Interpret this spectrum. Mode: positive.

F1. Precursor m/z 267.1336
211.1467	5
206.0916	6
201.1312	7
187.1092	6
156.0749	5
136.9324	6
136.0641	14	C7H8N2O+•
131.0689	8
122.0575	6
121.0832	8
120.0807	100	C8H10N+
112.0882	5
110.0720	22
84.0797	17
Call: Best ion formula, uncertain: C13H19N2O4+. Class: Carboxylic acids and derivatives. Retention time: 1.1 min.

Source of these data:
Mass spectrometer: maXis
Sample: time: 72 h anaerobic incubation; method: polar C18 reverse phase, positive ESI, maXis Q-ToF; strain: Gardnerella vaginalis JCP8108; extract: methanol; run type: medium control; medium: fecal culture medium with bile salts
Project: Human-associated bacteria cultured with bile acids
